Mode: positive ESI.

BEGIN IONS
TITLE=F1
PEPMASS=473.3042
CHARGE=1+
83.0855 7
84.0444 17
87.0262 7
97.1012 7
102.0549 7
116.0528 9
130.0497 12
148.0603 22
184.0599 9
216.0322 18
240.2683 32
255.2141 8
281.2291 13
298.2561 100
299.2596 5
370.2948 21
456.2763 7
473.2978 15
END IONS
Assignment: C24H45N2O5S+; most likely C24H44N2O5S as [M+H]+. No structure assigned. Class: Carboxylic acids and derivatives. (p = 0.82). Retention 484 s.
Peak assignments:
456.2763 C24H42NO5S+ (NH3 lost)
370.2948 C21H40NO4+
298.2561 C18H36NS+
281.2291 C18H33S+
255.2141 C16H31S+
240.2683 C16H34N+
216.0322 C8H10NO4S+
184.0599 C8H10NO4+
148.0603 C5H10NO4+
130.0497 C5H8NO3+
116.0528 C5H10NS+
102.0549 C4H8NO2+
97.1012 C7H13+
87.0262 C4H7S+
84.0444 C4H6NO+
83.0855 C6H11+
Structure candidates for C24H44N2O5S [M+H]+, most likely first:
CCCCCCCCCCCCCCCC1NC(C(=O)NC(CCC(=O)O)C(=O)O)CS1 (in silico) 0.18
not listed 0.82

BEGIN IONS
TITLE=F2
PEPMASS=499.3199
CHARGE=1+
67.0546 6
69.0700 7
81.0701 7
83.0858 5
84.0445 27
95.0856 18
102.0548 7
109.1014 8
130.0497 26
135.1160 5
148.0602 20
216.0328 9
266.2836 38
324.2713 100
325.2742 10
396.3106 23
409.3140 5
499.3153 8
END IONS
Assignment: Tentative composition C26H47N2O5S+. (p = 0.74). Retention 493 s.
Peak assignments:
499.3153 C26H47N2O5S+ precursor
409.3140 C25H45O2S+ (CH2N2O3 lost)
396.3106 C23H42NO4+
324.2713 C20H38NS+
266.2836 C18H36N+
216.0328 C8H10NO4S+
148.0602 C5H10NO4+
135.1160 C10H15+
130.0497 C5H8NO3+
109.1014 C8H13+
102.0548 C4H8NO2+
95.0856 C7H11+
84.0445 C4H6NO+
83.0858 C6H11+
81.0701 C6H9+
69.0700 C5H9+
67.0546 C5H7+

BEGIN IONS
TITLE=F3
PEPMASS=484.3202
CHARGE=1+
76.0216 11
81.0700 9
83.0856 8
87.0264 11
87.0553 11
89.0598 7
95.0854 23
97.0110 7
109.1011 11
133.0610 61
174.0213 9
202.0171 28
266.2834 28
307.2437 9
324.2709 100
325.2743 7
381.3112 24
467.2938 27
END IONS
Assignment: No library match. Ranked ion formulas (unconfirmed): C25H46N3O4S+, score 0.74. Assuming C25H46N3O4S+: main product ions: 467.2938 C25H43N2O4S+, 381.3112 C22H41N2O3+, 324.2709 C20H38NS+, 266.2834 C18H36N+, 202.0171 C7H8NO4S+, 133.0610 C4H9N2O3+, 109.1011 C8H13+, 97.0110 C5H5S+, 95.0854 C7H11+, 87.0553 C3H7N2O+, 87.0264 C4H7S+, 83.0856 C6H11+, 81.0700 C6H9+, 76.0216 C2H6NS+. Precursor loses NH3 to 467.2938. Retention 489 s.

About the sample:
Species named by the depositors: Mammalia
MS platform: Q Exactive
Study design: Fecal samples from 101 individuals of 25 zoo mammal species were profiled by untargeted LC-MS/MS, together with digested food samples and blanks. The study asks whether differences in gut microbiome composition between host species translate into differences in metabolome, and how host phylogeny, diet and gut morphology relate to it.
This injection: material: in vitro digested food; method: LC-MS/MS, Q Exactive, DDA; extract: 50% methanol
Study: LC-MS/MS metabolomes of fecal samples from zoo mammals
Tags: Feces
